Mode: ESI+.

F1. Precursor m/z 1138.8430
87.0446:8[C4H7O2+] 89.0602:6[C4H9O2+] 99.0808:8[C6H11O+] 101.0964:5[C6H13O+] 115.0756:19[C6H11O2+] 117.0912:100[C6H13O2+] 118.0945:6 175.1328:36[C9H19O3+] 233.1745:13[C12H25O4+] 447.3465:6[C28H47O4+]
Call: [M+NH4]+ of C57H116O20; best candidate, uncertain: CC(O)COC(C)COC(C)COC(C)COC(C)COC(C)COC(C)COC(C)COC(C)COC(C)COC(C)COC(C)COC(C)COC(C)COC(C)COC(C)COC(C)COC(C)COC(C)CO. Confidence 0.62. RT = 5.6 min.
Chance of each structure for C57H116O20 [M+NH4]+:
  CC(O)COC(C)COC(C)COC(C)COC(C)COC(C)COC(C)COC(C)COC(C)COC(C)COC(C)COC(C)COC(C)COC(C)COC(C)COC(C)COC(C)COC(C)COC(C)CO (0.62)
  none of these (0.38)

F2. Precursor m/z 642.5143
83.0861:4[C6H11+] 85.1017:16[C6H13+] 87.0446:6[C4H7O2+] 89.0602:100[C4H9O2+] 90.0634:4 97.1016:5[C7H13+] 117.0912:7[C6H13O2+] 133.0859:55[C6H13O3+] 134.0893:4 177.1120:19[C8H17O4+] 299.2939:4[C19H39O2+] 625.4880:5[C33H69O10+]
Call: Tentatively CCCCCCCCCCCCCCCOCCOCCOCCOCCOCCOCCOCCOCCOCCO or a related isomer (C33H68O10, [M+NH4]+). Likely class: Organooxygen compounds. Confidence 0.52. RT = 5.8 min.
Chance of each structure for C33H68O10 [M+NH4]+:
  CCCCCCCCCCCCCCCOCCOCCOCCOCCOCCOCCOCCOCCOCCO (0.52)
  none of these (0.48)

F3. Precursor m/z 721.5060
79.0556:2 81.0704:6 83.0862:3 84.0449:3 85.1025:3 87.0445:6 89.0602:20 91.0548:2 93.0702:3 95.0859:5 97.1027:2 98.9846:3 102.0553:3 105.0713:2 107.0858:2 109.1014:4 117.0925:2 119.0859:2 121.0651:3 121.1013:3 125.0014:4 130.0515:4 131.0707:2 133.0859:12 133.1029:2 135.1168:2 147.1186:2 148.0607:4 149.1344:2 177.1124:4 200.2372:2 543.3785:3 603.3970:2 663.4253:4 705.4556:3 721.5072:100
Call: Fragments with one fitting formula: 135.1168 C10H15+, 131.0707 C6H11O3+, 121.0651 C8H9O+, 119.0859 C9H11+, 109.1014 C8H13+, 107.0858 C8H11+, 102.0553 C4H8NO2+, 95.0859 C7H11+, 93.0702 C7H9+, 91.0548 C7H7+, 89.0602 C4H9O2+, 87.0445 C4H7O2+, 84.0449 C4H6NO+, 83.0862 C6H11+, 81.0704 C6H9+. RT = 5.7 min

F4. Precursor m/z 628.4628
81.0705:6[C6H9+] 83.0861:6[C6H11+] 85.1017:23[C6H13+] 87.0446:20[C4H7O2+] 89.0602:85[C4H9O2+] 90.0635:4 95.0860:6[C7H11+] 97.1016:7[C7H13+] 103.0393:100[C4H7O3+] 103.0757:12[C5H11O2+] 104.0426:5 109.1014:5[C8H13+] 111.1171:5[C8H15+] 117.0912:11[C6H13O2+] 131.0704:8[C6H11O3+] 133.0859:44[C6H13O3+] 147.0651:10[C6H11O4+] 147.1016:4[C7H15O3+] 175.0965:4[C8H15O4+] 177.1121:17[C8H17O4+] 191.0913:5[C8H15O5+] 235.1173:5[C10H19O6+] 255.2317:6[C16H31O2+] 271.2627:6[C17H35O2+] 447.3468:5 628.4641:6[C31H66NO11+ (precursor)]
Call: Tentatively CCCCCCCCCCCCCOCCOCCOCCOCCOCCOCCOCCOCCOCC(=O)O or a related isomer (C31H62O11, [M+NH4]+). Likely class: Carboxylic acids and derivatives. Confidence 0.59. RT = 5.6 min.
Chance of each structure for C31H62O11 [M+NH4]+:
  CCCCCCCCCCCCCOCCOCCOCCOCCOCCOCCOCCOCCOCC(=O)O (0.59)
  none of these (0.41)

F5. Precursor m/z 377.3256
83.0860:4[C6H11+] 85.1017:16[C6H13+] 89.0602:100 90.0635:5 97.1016:6[C7H13+] 107.0705:6[C4H11O3+] 107.0858:4[C8H11+] 116.0708:23 125.0962:6[C8H13O+] 133.0859:37 151.0964:6[C6H15O4+] 177.1122:6 195.1226:24[C8H19O5+] 208.2058:16 234.1848:9 248.2004:4 255.2317:4 360.2895:26 361.2914:4 377.3260:4[C21H45O5+ (precursor)]
Call: Tentatively 2-[2-[2-(2-tridecoxyethoxy)ethoxy]ethoxy]ethanol, CCCCCCCCCCCCCOCCOCCOCCOCCO or a related isomer (C21H44O5, [M+H]+). Likely class: Organooxygen compounds. Confidence 0.58. RT = 5.6 min.
Chance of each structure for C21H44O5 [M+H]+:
  2-[2-[2-(2-tridecoxyethoxy)ethoxy]ethoxy]ethanol, CCCCCCCCCCCCCOCCOCCOCCOCCO (0.58)
  none of these (0.42)

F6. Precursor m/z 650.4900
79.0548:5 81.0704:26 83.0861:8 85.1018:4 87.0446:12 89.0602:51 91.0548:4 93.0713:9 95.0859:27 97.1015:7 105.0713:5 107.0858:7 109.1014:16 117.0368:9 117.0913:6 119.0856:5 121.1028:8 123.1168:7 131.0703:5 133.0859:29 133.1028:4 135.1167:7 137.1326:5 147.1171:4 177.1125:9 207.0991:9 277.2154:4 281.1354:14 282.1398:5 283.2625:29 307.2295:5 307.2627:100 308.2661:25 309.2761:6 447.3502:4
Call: Fragments with one fitting formula: 135.1167 C10H15+, 133.0859 C6H13O3+, 131.0703 C6H11O3+, 123.1168 C9H15+, 117.0913 C6H13O2+, 109.1014 C8H13+, 107.0858 C8H11+, 97.1015 C7H13+, 95.0859 C7H11+, 89.0602 C4H9O2+, 87.0446 C4H7O2+, 83.0861 C6H11+, 81.0704 C6H9+. RT = 5.7 min

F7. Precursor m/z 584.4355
83.0861:6[C6H11+] 85.1017:20[C6H13+] 87.0446:19[C4H7O2+] 89.0602:67[C4H9O2+] 95.0859:5[C7H11+] 97.1016:7[C7H13+] 103.0393:100[C4H7O3+] 103.0757:15[C5H11O2+] 104.0426:5 111.1171:5[C8H15+] 117.0911:10[C6H13O2+] 131.0704:12[C6H11O3+] 133.0860:32[C6H13O3+] 147.0652:11[C6H11O4+] 147.1015:6[C7H15O3+] 177.1120:11[C8H17O4+] 191.0912:5[C8H15O5+] 235.1173:5[C10H19O6+] 255.2313:4[C16H31O2+] 271.2629:7[C17H35O2+] 385.2061:4[C16H33O10+] 584.4353:4[C29H62NO10+ (precursor)]
Call: Tentatively CCCCCCCCCCCCCOCCOCCOCCOCCOCCOCCOCCOCC(=O)O or a related isomer (C29H58O10, [M+NH4]+). Likely class: Carboxylic acids and derivatives. Confidence 0.51. RT = 5.6 min.
Chance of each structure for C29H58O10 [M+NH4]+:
  CCCCCCCCCCCCCOCCOCCOCCOCCOCCOCCOCCOCC(=O)O (0.41)
  none of these (0.59)

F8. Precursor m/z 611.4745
83.0861:6[C6H11+] 85.1017:18[C6H13+] 87.0446:16[C4H7O2+] 89.0602:100[C4H9O2+] 90.0634:4 95.0859:6[C7H11+] 97.1016:6[C7H13+] 103.0393:6[C4H7O3+] 117.0912:9[C6H13O2+] 133.0859:55[C6H13O3+] 177.1120:15[C8H17O4+] 255.2315:6[C16H31O2+] 269.2471:24[C17H33O2+] 283.2626:22[C18H35O2+] 284.2661:13 577.5175:5
Call: Ion formula probably C32H67O10+. This ion alone may not settle the call. Confidence 0.67. RT = 5.7 min

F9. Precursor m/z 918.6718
87.0445:5[C4H7O2+] 89.0602:25[C4H9O2+] 133.0859:15[C6H13O3+] 177.1121:5[C8H17O4+] 311.2940:100[C20H39O2+] 312.2972:21
Call: Likely CCCCCCCCCCCCCCCCCC(=O)OCCOCCOCCOCCOCCOCCOCCOCCOCCOCCOCCOCCOCCOCCO or a close isomer (C46H92O16, [M+NH4]+). Likely class: Fatty Acyls. Confidence 0.70. RT = 6.0 min.
Chance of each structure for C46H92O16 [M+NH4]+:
  CCCCCCCCCCCCCCCCCC(=O)OCCOCCOCCOCCOCCOCCOCCOCCOCCOCCOCCOCCOCCOCCO (0.70)
  none of these (0.30)

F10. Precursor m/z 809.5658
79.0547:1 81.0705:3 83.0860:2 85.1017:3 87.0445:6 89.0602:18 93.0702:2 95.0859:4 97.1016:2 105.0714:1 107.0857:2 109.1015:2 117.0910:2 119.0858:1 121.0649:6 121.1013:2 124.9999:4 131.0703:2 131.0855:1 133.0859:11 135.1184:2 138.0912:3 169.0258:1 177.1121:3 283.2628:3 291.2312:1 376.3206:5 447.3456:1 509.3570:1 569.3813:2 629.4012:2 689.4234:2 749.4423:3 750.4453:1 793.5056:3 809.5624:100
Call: Fragments with one fitting formula: 131.0855 C10H11+, 131.0703 C6H11O3+, 121.0649 C8H9O+, 119.0858 C9H11+, 117.0910 C6H13O2+, 109.1015 C8H13+, 107.0857 C8H11+, 97.1016 C7H13+, 95.0859 C7H11+, 93.0702 C7H9+, 89.0602 C4H9O2+, 87.0445 C4H7O2+, 85.1017 C6H13+, 83.0860 C6H11+, 81.0705 C6H9+, 79.0547 C6H7+. RT = 5.7 min

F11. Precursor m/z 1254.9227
87.0445:8[C4H7O2+] 99.0808:8[C6H11O+] 101.0601:8[C5H9O2+] 101.0965:5[C6H13O+] 115.0756:20[C6H11O2+] 117.0912:100[C6H13O2+] 118.0945:5 175.1327:37[C9H19O3+] 233.1745:14[C12H25O4+] 447.3463:7[C28H47O4+]
Call: [M+NH4]+ of C63H128O22, probably CC(O)COC(C)COC(C)COC(C)COC(C)COC(C)COC(C)COC(C)COC(C)COC(C)COC(C)COC(C)COC(C)COC(C)COC(C)COC(C)COC(C)COC(C)COC(C)COC(C)COC(C)CO. Confidence 0.75. RT = 5.8 min.
Chance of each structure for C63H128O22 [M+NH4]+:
  CC(O)COC(C)COC(C)COC(C)COC(C)COC(C)COC(C)COC(C)COC(C)COC(C)COC(C)COC(C)COC(C)COC(C)COC(C)COC(C)COC(C)COC(C)COC(C)COC(C)COC(C)CO (0.75)
  none of these (0.25)

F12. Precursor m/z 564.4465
89.0602:9 130.1590:6 133.0859:5 283.2628:24[C18H35O2+] 297.2784:27[C19H37O2+] 309.2784:100[C20H37O2+] 310.2816:25 311.2922:4
Call: Tentatively CCCCCCCCC=CCCCCCCCC(=O)OCCOCCOCCOCCOCCOCCO or a related isomer (C30H58O8, [M+NH4]+). Likely class: Fatty Acyls. Confidence 0.63. RT = 5.8 min.
Chance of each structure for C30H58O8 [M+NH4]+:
  CCCCCCCCC=CCCCCCCCC(=O)OCCOCCOCCOCCOCCOCCO (0.63)
  none of these (0.37)

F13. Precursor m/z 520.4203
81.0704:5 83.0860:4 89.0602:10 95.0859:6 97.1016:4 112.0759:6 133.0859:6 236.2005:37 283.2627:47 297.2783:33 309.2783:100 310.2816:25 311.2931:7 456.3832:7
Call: Ion formula probably C28H58NO7+. This ion alone may not settle the call. RT = 5.8 min

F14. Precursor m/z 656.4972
85.1017:7[C6H13+] 87.0445:6[C4H7O2+] 89.0602:46[C4H9O2+] 133.0859:25[C6H13O3+] 177.1120:7[C8H17O4+] 269.2471:100[C17H33O2+] 270.2505:21
Call: Ion C33H70NO11+, likely [M+NH4]+ of C33H66O11; structure open. Likely class: Fatty Acyls. Confidence 0.90. RT = 5.7 min.
Chance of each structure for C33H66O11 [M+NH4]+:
  CCCCCCCCCCCCCCC(=O)OCCOCCOCCOCCOCCOCCOCCOCCOCCO (in silico) (0.16)
  CC(C)CCCCCCCCCCCC(=O)OCCOCCOCCOCCOCCOCCOCCOCCOCCO (in silico) (0.03)
  none of these (0.81)

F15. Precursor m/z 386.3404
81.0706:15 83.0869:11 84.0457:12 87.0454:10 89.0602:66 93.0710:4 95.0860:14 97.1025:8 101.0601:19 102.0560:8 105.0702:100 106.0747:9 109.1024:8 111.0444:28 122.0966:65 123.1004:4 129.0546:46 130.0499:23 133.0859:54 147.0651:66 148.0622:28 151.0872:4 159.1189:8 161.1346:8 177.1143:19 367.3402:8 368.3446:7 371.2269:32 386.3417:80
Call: Ion C26H44NO+, likely [M+H]+ of C26H43NO; structure open. Some main peaks are unassigned, so the spectrum may be mixed. RT = 6.0 min

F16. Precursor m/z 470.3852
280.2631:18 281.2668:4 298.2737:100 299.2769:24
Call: Candidate ion formulas, none certain: C27H52NO5+ (79% of fragment height). RT = 5.6 min

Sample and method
Species: Homo sapiens
Acquired on: Q Exactive
Study design: Skin swabs from the left hip of two human corpses were collected at multiple time points during a forensic decomposition study. The design follows days since placement and the transition before and after body rupture.
Preparation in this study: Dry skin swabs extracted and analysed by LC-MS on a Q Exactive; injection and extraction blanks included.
Material: skin swab, left hip (dry swab)
Clinical group: post rupture
Time: 18 days since placement
Title: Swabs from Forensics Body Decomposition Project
Tags: Corpse, Swab, Decomposition
